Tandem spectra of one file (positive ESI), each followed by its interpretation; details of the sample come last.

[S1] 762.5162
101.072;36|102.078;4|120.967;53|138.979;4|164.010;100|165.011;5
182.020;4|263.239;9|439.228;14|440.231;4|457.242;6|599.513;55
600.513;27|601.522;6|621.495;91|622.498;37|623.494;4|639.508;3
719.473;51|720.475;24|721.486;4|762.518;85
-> Losses from the precursor: C2H8NO4P to 621.495. Small ions: 101.072 C4H9N2O+. Formula: undetermined. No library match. Elutes at 11.9 min.

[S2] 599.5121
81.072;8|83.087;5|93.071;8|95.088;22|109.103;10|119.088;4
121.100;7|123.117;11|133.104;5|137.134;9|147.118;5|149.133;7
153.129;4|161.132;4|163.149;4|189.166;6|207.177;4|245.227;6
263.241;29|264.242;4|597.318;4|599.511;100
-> Small ions: 149.133 C11H17+, 123.117 C9H15+, 93.071 C7H9+, 83.087 C6H11+. Formula: undetermined. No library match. Elutes at 11.6 min.

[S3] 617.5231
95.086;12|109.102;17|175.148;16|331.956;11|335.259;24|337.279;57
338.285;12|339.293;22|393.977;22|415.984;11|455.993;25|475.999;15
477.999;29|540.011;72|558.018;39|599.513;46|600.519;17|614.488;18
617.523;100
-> Losses from the precursor: H2O to 599.513. Small ions: 109.102 C8H13+, 95.086 C7H11+. Formula: undetermined. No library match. Elutes at 11.6 min.

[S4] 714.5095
95.086;3|109.098;3|121.102;2|239.236;3|261.222;2|304.264;4 "C20H34NO+"
313.273;4 "C19H37O3+"|573.488;100 "C37H65O4+ loss of C2H8NO4P"|574.492;47|575.495;10|597.488;3
-> Probably PE 34:3, C39H72NO8P, as [M+H]+. This scan alone may not settle the call. Estimated probability 0.74. Elutes at 13.1 min.

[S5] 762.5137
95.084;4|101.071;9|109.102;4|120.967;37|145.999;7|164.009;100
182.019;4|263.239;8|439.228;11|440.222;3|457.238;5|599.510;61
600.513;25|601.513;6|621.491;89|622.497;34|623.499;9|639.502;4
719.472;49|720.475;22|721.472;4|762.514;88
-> Losses from the precursor: C2H8NO4P to 621.491. Small ions: 101.071 C4H9N2O+. Formula: undetermined. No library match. Elutes at 12.4 min.

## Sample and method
Source given for the study: food metagenome
Mass spectrometer: maXis
Extract: ethanol
Material: food and beverage
Method: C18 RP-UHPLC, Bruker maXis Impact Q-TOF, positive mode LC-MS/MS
Dataset: Global Foodomics dataset 3500
Keywords: food
Accession: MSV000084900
